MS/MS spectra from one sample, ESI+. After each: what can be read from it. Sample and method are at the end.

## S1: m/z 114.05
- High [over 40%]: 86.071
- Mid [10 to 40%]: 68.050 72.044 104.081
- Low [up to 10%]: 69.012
Unassigned. Retention 11.9 min.

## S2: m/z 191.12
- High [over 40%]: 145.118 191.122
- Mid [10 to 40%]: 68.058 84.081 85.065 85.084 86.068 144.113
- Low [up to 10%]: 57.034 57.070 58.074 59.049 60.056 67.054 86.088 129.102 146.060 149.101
By mass alone: 85.065 C5H9O+, 84.081 C5H10N+, 67.054 C5H7+. Commonly read as 84.081 (lysine or pipecolate immonium), though other structures fit. Retention 12.0 min.

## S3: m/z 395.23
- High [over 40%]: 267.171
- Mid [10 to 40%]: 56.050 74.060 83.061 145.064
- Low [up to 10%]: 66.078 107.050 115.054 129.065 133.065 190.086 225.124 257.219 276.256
By mass alone: 129.065 C5H9N2O2+, 83.061 C4H7N2+, 74.060 C3H8NO+, 56.050 C3H6N+. Retention 12.2 min.

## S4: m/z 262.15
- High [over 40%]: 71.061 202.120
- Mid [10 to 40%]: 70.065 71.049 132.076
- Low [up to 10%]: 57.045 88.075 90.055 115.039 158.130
By mass alone: 71.061 C3H7N2+. Retention 12.2 min.

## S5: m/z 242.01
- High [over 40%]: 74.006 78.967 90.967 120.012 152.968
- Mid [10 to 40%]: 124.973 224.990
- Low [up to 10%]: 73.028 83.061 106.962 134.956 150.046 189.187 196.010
By mass alone: 73.028 C3H5O2+. Retention 12.4 min.

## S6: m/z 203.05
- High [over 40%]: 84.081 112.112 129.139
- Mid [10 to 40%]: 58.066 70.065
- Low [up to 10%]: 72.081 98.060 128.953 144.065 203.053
By mass alone: 84.081 C5H10N+, 72.081 C4H10N+, 70.065 C4H8N+, 58.066 C3H8N+. Commonly read as 84.081 (lysine or pipecolate immonium), though other structures fit. Retention 12.6 min.

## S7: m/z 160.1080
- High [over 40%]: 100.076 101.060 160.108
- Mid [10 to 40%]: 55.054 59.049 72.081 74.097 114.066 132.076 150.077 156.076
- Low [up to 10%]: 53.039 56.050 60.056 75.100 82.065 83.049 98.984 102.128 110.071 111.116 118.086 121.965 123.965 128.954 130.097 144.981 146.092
By mass alone: 146.092 C5H12N3O2+, 118.086 C5H12NO2+, 101.060 C5H9O2+, 100.076 C5H10NO+, 83.049 C5H7O+, 74.097 C4H12N+, 72.081 C4H10N+, 59.049 C3H7O+, 56.050 C3H6N+, 55.054 C4H7+. Retention 12.6 min.

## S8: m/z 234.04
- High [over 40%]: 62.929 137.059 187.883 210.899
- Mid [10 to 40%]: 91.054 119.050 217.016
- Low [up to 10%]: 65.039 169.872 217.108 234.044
By mass alone: 91.054 C7H7+, 65.039 C5H5+. Commonly read as 91.054 (benzyl or tropylium), though other structures fit. Retention 12.8 min.

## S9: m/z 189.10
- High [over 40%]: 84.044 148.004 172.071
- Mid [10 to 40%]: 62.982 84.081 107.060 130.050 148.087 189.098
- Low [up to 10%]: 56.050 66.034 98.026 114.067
By mass alone: 148.087 C8H10N3+, 130.050 C5H8NO3+, 107.060 C6H7N2+, 84.081 C5H10N+, 84.044 C4H6NO+, 66.034 C4H4N+, 56.050 C3H6N+. Commonly read as 84.044 (glutamate or glutamine fragment), though other structures fit. Retention 12.9 min.

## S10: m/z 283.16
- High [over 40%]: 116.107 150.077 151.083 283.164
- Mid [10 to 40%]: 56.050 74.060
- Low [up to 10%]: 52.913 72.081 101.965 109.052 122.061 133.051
By mass alone: 116.107 C6H14NO+, 74.060 C3H8NO+, 56.050 C3H6N+. Retention 12.9 min.

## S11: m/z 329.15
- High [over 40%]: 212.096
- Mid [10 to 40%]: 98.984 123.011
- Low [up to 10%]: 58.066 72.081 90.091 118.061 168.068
By mass alone: 90.091 C4H12NO+, 72.081 C4H10N+, 58.066 C3H8N+. Retention 12.9 min.

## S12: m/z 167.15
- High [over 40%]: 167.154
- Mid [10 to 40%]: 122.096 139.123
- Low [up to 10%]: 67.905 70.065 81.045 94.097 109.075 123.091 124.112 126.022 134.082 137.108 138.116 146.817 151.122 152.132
No annotation. Retention 13.1 min.

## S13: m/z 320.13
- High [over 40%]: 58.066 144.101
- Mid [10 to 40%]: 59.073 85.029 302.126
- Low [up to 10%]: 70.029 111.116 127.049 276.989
By mass alone: 111.116 C8H15+, 85.029 C4H5O2+, 70.029 C3H4NO+, 58.066 C3H8N+. Retention 13.1 min.

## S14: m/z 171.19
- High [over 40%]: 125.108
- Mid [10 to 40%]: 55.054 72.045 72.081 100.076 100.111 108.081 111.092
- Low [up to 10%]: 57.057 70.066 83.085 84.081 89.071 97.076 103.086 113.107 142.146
Unknown. Retention 13.7 min.

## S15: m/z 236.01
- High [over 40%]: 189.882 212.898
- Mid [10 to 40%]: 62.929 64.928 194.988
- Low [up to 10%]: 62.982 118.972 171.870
Likely inorganic or metal-containing ion. Confidence 0.80. Retention 13.8 min.

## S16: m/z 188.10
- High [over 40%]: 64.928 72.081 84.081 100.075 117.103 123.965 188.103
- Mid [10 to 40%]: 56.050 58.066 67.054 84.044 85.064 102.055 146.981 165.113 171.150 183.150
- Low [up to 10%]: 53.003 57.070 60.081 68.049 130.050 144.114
By mass alone: 117.103 C5H13N2O+, 60.081 C3H10N+, 58.066 C3H8N+. Retention 13.9 min.

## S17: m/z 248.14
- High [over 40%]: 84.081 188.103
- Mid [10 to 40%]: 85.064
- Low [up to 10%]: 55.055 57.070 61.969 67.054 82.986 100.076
By mass alone: 85.064 C5H9O+, 84.081 C5H10N+, 67.054 C5H7+. Commonly read as 84.081 (lysine or pipecolate immonium), though other structures fit. Retention 14.0 min.

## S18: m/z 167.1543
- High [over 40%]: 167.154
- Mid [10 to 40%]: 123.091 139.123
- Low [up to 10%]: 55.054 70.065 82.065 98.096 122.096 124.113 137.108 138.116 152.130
By mass alone: 139.123 C8H15N2+, 98.096 C6H12N+, 70.065 C4H8N+, 55.054 C4H7+. Commonly read as 70.065 (proline immonium), though other structures fit. Retention 14.1 min.

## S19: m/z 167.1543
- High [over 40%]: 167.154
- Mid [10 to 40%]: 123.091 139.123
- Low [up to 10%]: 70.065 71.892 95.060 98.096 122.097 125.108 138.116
By mass alone: 139.123 C8H15N2+, 125.108 C7H13N2+, 98.096 C6H12N+, 95.060 C5H7N2+, 70.065 C4H8N+. Commonly read as 70.065 (proline immonium), though other structures fit. Retention 14.7 min.

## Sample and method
Species: Homo sapiens
Mass spectrometer: Q Exactive
Method: pHILIC, Q Exactive, positive mode MS/MS
Material: urine
Clinical group: resistant hypertension patients
Smoking: NonSmoker
Extract: chloroform/methanol/water (1:3:1)
Title: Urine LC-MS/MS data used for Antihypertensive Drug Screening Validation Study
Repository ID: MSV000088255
